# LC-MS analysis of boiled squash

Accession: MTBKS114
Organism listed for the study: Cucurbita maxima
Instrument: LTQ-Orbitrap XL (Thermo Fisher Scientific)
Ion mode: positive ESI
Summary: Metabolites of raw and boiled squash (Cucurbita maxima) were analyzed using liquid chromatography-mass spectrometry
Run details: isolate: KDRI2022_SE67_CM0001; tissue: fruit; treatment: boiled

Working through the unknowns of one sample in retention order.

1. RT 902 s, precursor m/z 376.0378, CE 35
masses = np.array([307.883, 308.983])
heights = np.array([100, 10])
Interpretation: Ion formula C15H17Cl3N3O2+; adduct and structure open. A better scan would help confirm this. Much of the strong signal is not assigned to this ion.

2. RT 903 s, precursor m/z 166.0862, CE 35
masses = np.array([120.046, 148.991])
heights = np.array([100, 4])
label = ["C7H6NO+ (C2H6O lost)", ""]
Interpretation: Ion formula C9H12NO2+; adduct and structure open. A better scan would help confirm this. (p = 0.91).
Possible structures for C9H11NO2 [M+H]+ (probability): benzocaine, CCOC(=O)c1ccc(N)cc1 9%; CCOC(=O)Nc1ccccc1 3%; none of these 88%

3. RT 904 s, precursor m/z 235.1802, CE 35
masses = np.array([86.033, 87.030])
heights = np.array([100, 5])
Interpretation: Tentative composition C14H23N2O+. Much of the strong signal is not assigned to this ion.

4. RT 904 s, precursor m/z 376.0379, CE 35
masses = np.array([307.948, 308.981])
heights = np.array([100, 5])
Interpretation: Tentative composition C15H17Cl3N3O2+. A better scan would help confirm this. Much of the strong signal is not assigned to this ion.

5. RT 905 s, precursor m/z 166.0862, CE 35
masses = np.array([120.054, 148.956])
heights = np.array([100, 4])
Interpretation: Tentative composition C9H12NO2+. A better scan would help confirm this. Much of the strong signal is not assigned to this ion.

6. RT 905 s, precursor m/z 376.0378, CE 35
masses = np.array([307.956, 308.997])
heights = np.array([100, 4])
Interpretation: Tentative composition C15H17Cl3N3O2+. A better scan would help confirm this. Much of the strong signal is not assigned to this ion.

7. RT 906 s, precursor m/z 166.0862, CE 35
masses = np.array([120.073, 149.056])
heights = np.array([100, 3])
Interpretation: Tentative composition C9H12NO2+. A better scan would help confirm this. Much of the strong signal is not assigned to this ion.

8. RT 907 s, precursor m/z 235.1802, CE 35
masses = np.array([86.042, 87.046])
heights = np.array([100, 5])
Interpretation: Tentative composition C14H23N2O+. Much of the strong signal is not assigned to this ion.

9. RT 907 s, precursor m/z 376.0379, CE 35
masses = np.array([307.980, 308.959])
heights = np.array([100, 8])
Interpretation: Ion formula C15H17Cl3N3O2+; adduct and structure open. A better scan would help confirm this.

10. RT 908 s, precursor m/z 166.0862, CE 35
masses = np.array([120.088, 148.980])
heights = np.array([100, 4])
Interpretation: Tentative composition C9H12NO2+. A better scan would help confirm this. Much of the strong signal is not assigned to this ion.

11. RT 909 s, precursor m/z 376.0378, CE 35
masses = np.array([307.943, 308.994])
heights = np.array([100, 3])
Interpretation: Tentative composition C15H17Cl3N3O2+. A better scan would help confirm this. Much of the strong signal is not assigned to this ion.

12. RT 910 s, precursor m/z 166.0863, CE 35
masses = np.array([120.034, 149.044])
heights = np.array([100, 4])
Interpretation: Tentative composition C9H12NO2+. A better scan would help confirm this. Much of the strong signal is not assigned to this ion.

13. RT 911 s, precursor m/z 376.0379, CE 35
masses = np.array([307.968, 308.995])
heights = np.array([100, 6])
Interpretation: Likely inorganic or metal-containing ion. A better scan would help confirm this. (p = 0.78)

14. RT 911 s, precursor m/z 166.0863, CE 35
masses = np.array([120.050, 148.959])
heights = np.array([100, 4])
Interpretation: Tentative composition C9H12NO2+. A better scan would help confirm this. Much of the strong signal is not assigned to this ion.

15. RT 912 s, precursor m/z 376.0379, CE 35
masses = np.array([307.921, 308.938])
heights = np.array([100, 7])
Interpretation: Likely inorganic or metal-containing ion. A better scan would help confirm this. (p = 0.78)

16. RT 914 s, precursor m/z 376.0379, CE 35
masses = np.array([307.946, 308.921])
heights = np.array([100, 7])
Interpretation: Likely inorganic or metal-containing ion. A better scan would help confirm this. (p = 0.78)

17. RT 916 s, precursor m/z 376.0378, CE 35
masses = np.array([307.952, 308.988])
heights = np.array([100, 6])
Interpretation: Likely inorganic or metal-containing ion. A better scan would help confirm this. (p = 0.78)

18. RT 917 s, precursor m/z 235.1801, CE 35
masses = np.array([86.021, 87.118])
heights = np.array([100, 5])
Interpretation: Tentative composition C14H23N2O+. Much of the strong signal is not assigned to this ion.

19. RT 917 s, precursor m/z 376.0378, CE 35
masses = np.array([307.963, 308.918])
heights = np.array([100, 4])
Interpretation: Likely inorganic or metal-containing ion. A better scan would help confirm this. (p = 0.78)

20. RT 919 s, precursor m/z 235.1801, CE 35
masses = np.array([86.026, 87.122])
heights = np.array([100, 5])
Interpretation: Tentative composition C14H23N2O+. Much of the strong signal is not assigned to this ion.

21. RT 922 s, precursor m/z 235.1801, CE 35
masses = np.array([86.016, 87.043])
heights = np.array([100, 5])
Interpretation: Tentative composition C14H23N2O+. (p = 0.61)

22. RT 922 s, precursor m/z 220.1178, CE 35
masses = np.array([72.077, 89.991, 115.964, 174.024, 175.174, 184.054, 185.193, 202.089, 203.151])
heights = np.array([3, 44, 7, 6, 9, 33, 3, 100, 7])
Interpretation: Tentative composition C9H18NO5+. A better scan would help confirm this. Much of the strong signal is not assigned to this ion.

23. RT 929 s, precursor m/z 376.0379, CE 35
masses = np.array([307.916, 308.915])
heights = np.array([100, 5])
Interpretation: Tentative composition C15H17Cl3N3O2+. Much of the strong signal is not assigned to this ion.

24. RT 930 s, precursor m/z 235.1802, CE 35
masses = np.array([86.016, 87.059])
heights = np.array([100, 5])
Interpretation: Tentative composition C14H23N2O+. (p = 0.66)

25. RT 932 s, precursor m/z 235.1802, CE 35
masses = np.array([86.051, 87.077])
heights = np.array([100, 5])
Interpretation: Tentative composition C14H23N2O+. Much of the strong signal is not assigned to this ion.

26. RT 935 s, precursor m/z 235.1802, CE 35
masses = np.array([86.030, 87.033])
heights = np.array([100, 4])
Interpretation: Tentative composition C14H23N2O+. Much of the strong signal is not assigned to this ion.

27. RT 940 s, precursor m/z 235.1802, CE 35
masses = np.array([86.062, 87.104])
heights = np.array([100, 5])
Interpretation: Tentative composition C14H23N2O+. Much of the strong signal is not assigned to this ion.

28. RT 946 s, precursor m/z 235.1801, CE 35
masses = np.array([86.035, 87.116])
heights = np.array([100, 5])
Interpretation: Tentative composition C14H23N2O+. Much of the strong signal is not assigned to this ion.

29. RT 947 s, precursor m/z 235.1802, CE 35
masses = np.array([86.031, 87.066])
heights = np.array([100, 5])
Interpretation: Tentative composition C14H23N2O+. Much of the strong signal is not assigned to this ion.

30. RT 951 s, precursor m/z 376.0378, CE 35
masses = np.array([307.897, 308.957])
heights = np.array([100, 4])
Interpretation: Tentative composition C15H17Cl3N3O2+. Much of the strong signal is not assigned to this ion.

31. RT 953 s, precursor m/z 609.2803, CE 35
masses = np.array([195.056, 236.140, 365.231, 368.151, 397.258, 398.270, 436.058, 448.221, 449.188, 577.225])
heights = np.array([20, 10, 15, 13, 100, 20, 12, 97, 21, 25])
label = ["C12H7N2O+", "", "", "C21H22NO5+", "", "C25H36NO3+", "", "", "C22H29N2O8+", ""]
Interpretation: Tentative composition C33H41N2O9+. A better scan would help confirm this. (p = 0.85)

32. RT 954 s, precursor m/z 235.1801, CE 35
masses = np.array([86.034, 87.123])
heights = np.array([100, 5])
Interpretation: Tentative composition C14H23N2O+. Much of the strong signal is not assigned to this ion.

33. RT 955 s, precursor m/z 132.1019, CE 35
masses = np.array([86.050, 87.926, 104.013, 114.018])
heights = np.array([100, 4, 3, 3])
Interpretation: Tentative composition C6H14NO2+. Much of the strong signal is not assigned to this ion.

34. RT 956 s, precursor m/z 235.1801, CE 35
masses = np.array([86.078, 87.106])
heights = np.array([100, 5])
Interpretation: Tentative composition C14H23N2O+. Much of the strong signal is not assigned to this ion.
